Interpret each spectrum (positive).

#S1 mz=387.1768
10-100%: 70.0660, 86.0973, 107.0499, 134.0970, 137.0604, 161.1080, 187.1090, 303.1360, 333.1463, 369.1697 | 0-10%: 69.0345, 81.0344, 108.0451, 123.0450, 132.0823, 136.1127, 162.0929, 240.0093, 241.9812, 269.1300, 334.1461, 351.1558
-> Tentative composition C17H27N2O8+. Eluted at 2.7 min.
Peaks: 69.0345: C4H5O+ | 70.0660: C4H8N+ | 81.0344: C5H5O+ | 86.0973: C5H12N+ | 107.0499: C7H7O+ | 108.0451: C6H6NO+ | 123.0450: C7H7O2+ | 132.0823: C9H10N+ | 134.0970: C9H12N+ | 136.1127: C9H14N+ | 137.0604: C8H9O2+ | 161.1080: C10H13N2+ | 162.0929: C10H12NO+ | 187.1090: C8H15N2O3+ | 269.1300: C16H17N2O2+ (loss of CH10O6) | 303.1360: C16H19N2O4+ (loss of CH8O4) | 333.1463: C17H21N2O5+ (loss of 3 H2O)

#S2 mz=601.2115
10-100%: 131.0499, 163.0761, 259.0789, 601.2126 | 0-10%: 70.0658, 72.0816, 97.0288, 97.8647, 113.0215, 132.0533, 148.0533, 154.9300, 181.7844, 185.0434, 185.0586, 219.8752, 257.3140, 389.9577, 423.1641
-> Low-mass fragments fit 97.0288 C5H5O2+, 72.0816 C4H10N+, 70.0658 C4H8N+. Formula: undetermined. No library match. Eluted at 2.2 min.

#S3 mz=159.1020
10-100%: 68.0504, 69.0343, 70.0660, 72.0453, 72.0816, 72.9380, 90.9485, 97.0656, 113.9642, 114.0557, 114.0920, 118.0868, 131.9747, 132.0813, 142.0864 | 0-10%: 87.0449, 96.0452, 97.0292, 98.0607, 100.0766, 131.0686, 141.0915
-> Low-mass fragments fit 141.0915 C8H13O2+, 118.0868 C5H12NO2+, 114.0920 C6H12NO+, 114.0557 C5H8NO2+, 100.0766 C5H10NO+, 98.0607 C5H8NO+, 97.0656 C6H9O+, 87.0449 C4H7O2+, 69.0343 C4H5O+. Formula: undetermined. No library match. Eluted at 2.9 min.

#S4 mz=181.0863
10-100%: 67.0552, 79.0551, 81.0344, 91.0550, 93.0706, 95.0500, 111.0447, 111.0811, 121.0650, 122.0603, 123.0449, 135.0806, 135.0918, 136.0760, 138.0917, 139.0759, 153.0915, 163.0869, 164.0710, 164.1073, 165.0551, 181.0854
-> The ion is C10H13O3+. Eluted at 2.8 min.
Peaks: 67.0552: C5H7+ (loss of C5H6O3) | 79.0551: C6H7+ (loss of C4H6O3) | 81.0344: C5H5O+ (loss of C5H8O2) | 91.0550: C7H7+ (loss of C3H6O3) | 93.0706: C7H9+ (loss of C3H4O3) | 95.0500: C6H7O+ (loss of C4H6O2) | 111.0447: C6H7O2+ (loss of C4H6O) | 111.0811: C7H11O+ (loss of C3H2O2) | 121.0650: C8H9O+ (loss of C2H4O2) | 123.0449: C7H7O2+ (loss of C3H6O) | 135.0806: C9H11O+ (loss of CH2O2) | 139.0759: C8H11O2+ (loss of C2H2O) | 153.0915: C9H13O2+ (loss of CO) | 165.0551: C9H9O3+ (loss of CH4) | 181.0854: C10H13O3+ (precursor)

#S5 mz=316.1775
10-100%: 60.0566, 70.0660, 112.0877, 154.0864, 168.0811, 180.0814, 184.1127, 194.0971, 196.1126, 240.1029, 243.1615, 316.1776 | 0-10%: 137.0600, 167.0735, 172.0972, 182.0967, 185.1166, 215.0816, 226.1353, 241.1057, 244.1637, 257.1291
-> Low-mass fragments fit 112.0877 C5H10N3+, 70.0660 C4H8N+. Formula candidates: C16H22N5O2+ (73% of fragment height). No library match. Eluted at 2.9 min.

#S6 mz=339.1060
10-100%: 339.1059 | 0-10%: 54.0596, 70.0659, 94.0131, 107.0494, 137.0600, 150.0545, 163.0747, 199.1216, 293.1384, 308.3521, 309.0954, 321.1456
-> Neutral losses: CH2O to 309.0954, C6H8O6 to 163.0747. Low-mass fragments fit 107.0494 C7H7O+, 70.0659 C4H8N+. Formula: undetermined. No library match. Eluted at 2.5 min.

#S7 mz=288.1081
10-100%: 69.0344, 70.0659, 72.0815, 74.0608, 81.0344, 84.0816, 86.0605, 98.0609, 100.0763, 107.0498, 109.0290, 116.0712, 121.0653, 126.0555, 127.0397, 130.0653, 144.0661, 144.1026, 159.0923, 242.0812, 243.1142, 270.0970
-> Tentative composition C12H18NO7+. This ion alone may not settle the call. Eluted at 2.2 min.
Peaks: 69.0344: C4H5O+ | 70.0659: C4H8N+ | 72.0815: C4H10N+ | 74.0608: C3H8NO+ | 81.0344: C5H5O+ | 84.0816: C5H10N+ | 86.0605: C4H8NO+ | 98.0609: C5H8NO+ (loss of C7H10O6) | 100.0763: C5H10NO+ (loss of C7H8O6) | 107.0498: C7H7O+ (loss of C5H11NO6) | 109.0290: C6H5O2+ (loss of C6H13NO5) | 116.0712: C5H10NO2+ (loss of C7H8O5) | 121.0653: C8H9O+ (loss of C4H9NO6) | 126.0555: C6H8NO2+ (loss of C6H10O5) | 127.0397: C6H7O3+ (loss of C6H11NO4) | 130.0653: C9H8N+ (loss of C3H10O7) | 144.0661: C6H10NO3+ (loss of C6H8O4) | 144.1026: C7H14NO2+ (loss of C5H4O5)

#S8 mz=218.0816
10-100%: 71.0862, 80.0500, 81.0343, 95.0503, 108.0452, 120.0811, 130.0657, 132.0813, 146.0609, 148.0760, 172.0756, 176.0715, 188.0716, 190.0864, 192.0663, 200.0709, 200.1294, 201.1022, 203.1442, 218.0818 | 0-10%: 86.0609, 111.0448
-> The ion is C12H12NO3+. Eluted at 2.9 min.
Peaks: 80.0500: C5H6N+ (loss of C7H6O3) | 81.0343: C5H5O+ (loss of C7H7NO2) | 86.0609: C4H8NO+ (loss of C8H4O2) | 95.0503: C6H7O+ (loss of C6H5NO2) | 108.0452: C6H6NO+ (loss of C6H6O2) | 111.0448: C6H7O2+ (loss of C6H5NO) | 120.0811: C8H10N+ (loss of C4H2O3) | 130.0657: C9H8N+ (loss of C3H4O3) | 132.0813: C9H10N+ (loss of C3H2O3) | 146.0609: C9H8NO+ (loss of C3H4O2) | 148.0760: C9H10NO+ (loss of C3H2O2) | 176.0715: C10H10NO2+ (loss of C2H2O) | 188.0716: C11H10NO2+ (loss of CH2O) | 190.0864: C11H12NO2+ (loss of CO) | 192.0663: C10H10NO3+ (loss of C2H2) | 200.0709: C12H10NO2+ (loss of H2O) | 218.0818: C12H12NO3+ (precursor)

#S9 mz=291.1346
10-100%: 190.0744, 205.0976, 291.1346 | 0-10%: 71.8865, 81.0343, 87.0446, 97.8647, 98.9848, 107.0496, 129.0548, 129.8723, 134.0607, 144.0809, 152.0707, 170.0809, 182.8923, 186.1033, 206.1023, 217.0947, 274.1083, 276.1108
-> Likely formula C15H18N2O4 ([M+H]+, ion C15H19N2O4+). Eluted at 2.9 min.
Peaks: 81.0343: C5H5O+ | 87.0446: C4H7O2+ | 107.0496: C7H7O+ (loss of C8H12N2O3) | 129.0548: C6H9O3+ (loss of C9H10N2O) | 134.0607: C8H8NO+ (loss of C7H11NO3) | 144.0809: C10H10N+ (loss of C5H9NO4) | 152.0707: C8H10NO2+ (loss of C7H9NO2) | 190.0744: C10H10N2O2+• | 205.0976: C11H13N2O2+ (loss of C4H6O2) | 274.1083: C15H16NO4+ (loss of NH3) | 291.1346: C15H19N2O4+ (precursor)

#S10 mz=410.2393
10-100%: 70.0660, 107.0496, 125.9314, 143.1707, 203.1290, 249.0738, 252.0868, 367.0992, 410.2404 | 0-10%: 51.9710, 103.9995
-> Low-mass fragments fit 107.0496 C7H7O+, 70.0660 C4H8N+. Formula: undetermined. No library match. Eluted at 2.3 min.

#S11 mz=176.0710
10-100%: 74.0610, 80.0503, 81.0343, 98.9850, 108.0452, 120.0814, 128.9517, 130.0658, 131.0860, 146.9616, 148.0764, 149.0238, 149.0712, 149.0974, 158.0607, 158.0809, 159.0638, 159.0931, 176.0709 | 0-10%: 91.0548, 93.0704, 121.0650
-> Likely formula C10H9NO2 ([M+H]+, ion C10H10NO2+). Eluted at 2.6 min.
Peaks: 80.0503: C5H6N+ (loss of C5H4O2) | 81.0343: C5H5O+ (loss of C5H5NO) | 91.0548: C7H7+ (loss of C3H3NO2) | 93.0704: C7H9+ (loss of C3HNO2) | 108.0452: C6H6NO+ (loss of C4H4O) | 120.0814: C8H10N+ (loss of C2O2) | 121.0650: C8H9O+ (loss of C2HNO) | 130.0658: C9H8N+ (loss of CH2O2) | 148.0764: C9H10NO+ (loss of CO) | 158.0607: C10H8NO+ (loss of H2O) | 176.0709: C10H10NO2+ (precursor)

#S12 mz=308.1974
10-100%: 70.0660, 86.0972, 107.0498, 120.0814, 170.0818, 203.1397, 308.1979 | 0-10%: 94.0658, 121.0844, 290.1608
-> Tentative composition C16H26N3O3+. Eluted at 2.5 min.
Peaks: 70.0660: C4H8N+ | 86.0972: C5H12N+ | 94.0658: C6H8N+ | 107.0498: C7H7O+ | 120.0814: C8H10N+ (loss of C8H16N2O3) | 170.0818: C8H12NO3+ (loss of C8H14N2) | 203.1397: C9H19N2O3+ (loss of C7H7N) | 308.1979: C16H26N3O3+ (precursor)

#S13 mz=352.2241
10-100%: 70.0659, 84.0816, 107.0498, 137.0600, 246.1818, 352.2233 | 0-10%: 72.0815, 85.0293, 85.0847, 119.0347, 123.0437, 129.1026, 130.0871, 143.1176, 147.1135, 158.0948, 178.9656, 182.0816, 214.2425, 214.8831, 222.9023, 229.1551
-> Likely formula C18H29N3O4 ([M+H]+, ion C18H30N3O4+). A better scan would help confirm this. Eluted at 2.7 min.
Peaks: 70.0659: C4H8N+ | 72.0815: C4H10N+ | 84.0816: C5H10N+ | 85.0293: C4H5O2+ | 107.0498: C7H7O+ | 119.0347: C4H7O4+ | 129.1026: C6H13N2O+ | 130.0871: C6H12NO2+ | 137.0600: C8H9O2+ | 147.1135: C6H15N2O2+ | 182.0816: C9H12NO3+ (loss of C9H18N2O) | 229.1551: C11H21N2O3+ (loss of C7H9NO) | 246.1818: C11H24N3O3+ (loss of C7H6O) | 352.2233: C18H30N3O4+ (precursor)

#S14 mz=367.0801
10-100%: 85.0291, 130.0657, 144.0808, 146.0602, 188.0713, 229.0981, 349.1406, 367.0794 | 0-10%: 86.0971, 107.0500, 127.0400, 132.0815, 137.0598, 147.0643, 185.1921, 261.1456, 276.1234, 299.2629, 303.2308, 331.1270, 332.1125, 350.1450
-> Low-mass fragments fit 132.0815 C9H10N+, 130.0657 C9H8N+, 127.0400 C6H7O3+, 107.0500 C7H7O+, 86.0971 C5H12N+, 85.0291 C4H5O2+. Formula: undetermined. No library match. Eluted at 2.9 min.

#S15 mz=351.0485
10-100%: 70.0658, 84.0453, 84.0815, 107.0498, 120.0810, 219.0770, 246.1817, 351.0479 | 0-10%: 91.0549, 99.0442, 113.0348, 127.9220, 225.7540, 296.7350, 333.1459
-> Low-mass fragments fit 120.0810 C8H10N+, 113.0348 C4H5N2O2+, 107.0498 C7H7O+, 99.0442 C5H7O2+, 91.0549 C7H7+, 84.0815 C5H10N+, 84.0453 C4H6NO+, 70.0658 C4H8N+. Formula: undetermined. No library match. Eluted at 2.6 min.

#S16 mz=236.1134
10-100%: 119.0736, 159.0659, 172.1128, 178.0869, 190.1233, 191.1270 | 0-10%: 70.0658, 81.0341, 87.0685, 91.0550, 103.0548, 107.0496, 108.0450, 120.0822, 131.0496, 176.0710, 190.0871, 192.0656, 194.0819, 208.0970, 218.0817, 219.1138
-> Tentative composition C9H18NO6+. A better scan would help confirm this. Some main peaks are unassigned, so the spectrum may be mixed. Eluted at 2.7 min.

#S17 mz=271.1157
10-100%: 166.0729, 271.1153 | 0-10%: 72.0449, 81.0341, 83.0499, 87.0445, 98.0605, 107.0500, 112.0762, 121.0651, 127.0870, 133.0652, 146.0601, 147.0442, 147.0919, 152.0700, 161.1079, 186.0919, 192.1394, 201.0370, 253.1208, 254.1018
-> Tentative composition C11H20NaO6+. This ion alone may not settle the call. Eluted at 2.5 min.

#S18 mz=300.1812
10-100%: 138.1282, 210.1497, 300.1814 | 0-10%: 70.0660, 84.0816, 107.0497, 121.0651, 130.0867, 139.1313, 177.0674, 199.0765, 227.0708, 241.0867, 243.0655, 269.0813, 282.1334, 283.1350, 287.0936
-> Tentative composition C15H26NO5+. Eluted at 2.9 min.
Peaks: 70.0660: C4H8N+ | 84.0816: C5H10N+ | 107.0497: C7H7O+ (loss of C8H19NO4) | 121.0651: C8H9O+ (loss of C7H17NO4) | 130.0867: C6H12NO2+ (loss of C9H14O3) | 138.1282: C9H16N+ (loss of C6H10O5) | 210.1497: C12H20NO2+ (loss of C3H6O3) | 300.1814: C15H26NO5+ (precursor)

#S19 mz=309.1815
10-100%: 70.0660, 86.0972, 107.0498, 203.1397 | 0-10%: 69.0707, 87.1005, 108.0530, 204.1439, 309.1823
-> Likely formula C16H24N2O4 ([M+H]+, ion C16H25N2O4+). Likely class: Carboxylic acids and derivatives. Eluted at 2.3 min.
Peaks: 69.0707: C5H9+ | 70.0660: C4H8N+ | 86.0972: C5H12N+ | 107.0498: C7H7O+ | 203.1397: C9H19N2O3+ (loss of C7H6O) | 309.1823: C16H25N2O4+ (precursor)

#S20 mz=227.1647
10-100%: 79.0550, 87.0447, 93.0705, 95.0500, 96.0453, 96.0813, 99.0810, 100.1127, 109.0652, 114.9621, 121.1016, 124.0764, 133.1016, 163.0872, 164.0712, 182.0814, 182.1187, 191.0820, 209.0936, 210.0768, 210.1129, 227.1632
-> Low-mass fragments fit 121.1016 C9H13+, 109.0652 C7H9O+, 99.0810 C6H11O+, 95.0500 C6H7O+, 93.0705 C7H9+, 87.0447 C4H7O2+, 79.0550 C6H7+. Formula: undetermined. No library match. Eluted at 2.9 min.

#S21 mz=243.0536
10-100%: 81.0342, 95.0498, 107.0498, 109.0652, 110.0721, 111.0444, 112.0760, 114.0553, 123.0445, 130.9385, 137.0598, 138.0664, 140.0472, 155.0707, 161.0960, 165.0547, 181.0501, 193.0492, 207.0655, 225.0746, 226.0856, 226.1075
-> Low-mass fragments fit 155.0707 C8H11O3+, 123.0445 C7H7O2+, 114.0553 C5H8NO2+, 112.0760 C6H10NO+, 111.0444 C6H7O2+, 110.0721 C5H8N3+, 109.0652 C7H9O+, 107.0498 C7H7O+, 95.0498 C6H7O+, 81.0342 C5H5O+. Formula: undetermined. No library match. Eluted at 2.6 min.

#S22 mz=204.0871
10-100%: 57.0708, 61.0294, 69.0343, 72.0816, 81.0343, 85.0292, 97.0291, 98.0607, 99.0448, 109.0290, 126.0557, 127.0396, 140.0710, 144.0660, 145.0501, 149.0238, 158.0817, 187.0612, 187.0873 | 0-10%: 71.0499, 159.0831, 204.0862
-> The ion is C8H14NO5+. Eluted at 2.2 min.
Peaks: 57.0708: C4H9+ (loss of C4H5NO5) | 61.0294: C2H5O2+ (loss of C6H9NO3) | 69.0343: C4H5O+ (loss of C4H9NO4) | 71.0499: C4H7O+ (loss of C4H7NO4) | 72.0816: C4H10N+ (loss of C4H4O5) | 81.0343: C5H5O+ (loss of C3H9NO4) | 85.0292: C4H5O2+ (loss of C4H9NO3) | 97.0291: C5H5O2+ (loss of C3H9NO3) | 98.0607: C5H8NO+ (loss of C3H6O4) | 99.0448: C5H7O2+ (loss of C3H7NO3) | 109.0290: C6H5O2+ (loss of C2H9NO3) | 126.0557: C6H8NO2+ (loss of C2H6O3) | 127.0396: C6H7O3+ (loss of C2H7NO2) | 140.0710: C7H10NO2+ (loss of CH2O2 + H2O) | 144.0660: C6H10NO3+ (loss of C2H4O2) | 145.0501: C6H9O4+ (loss of C2H5NO) | 158.0817: C7H12NO3+ (loss of CH2O2) | 187.0612: C8H11O5+ (loss of NH3) | 204.0862: C8H14NO5+ (precursor)

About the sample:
Organism: Cyrtopodium glutiniferum
Acquired on: Q Exactive Plus
Preparation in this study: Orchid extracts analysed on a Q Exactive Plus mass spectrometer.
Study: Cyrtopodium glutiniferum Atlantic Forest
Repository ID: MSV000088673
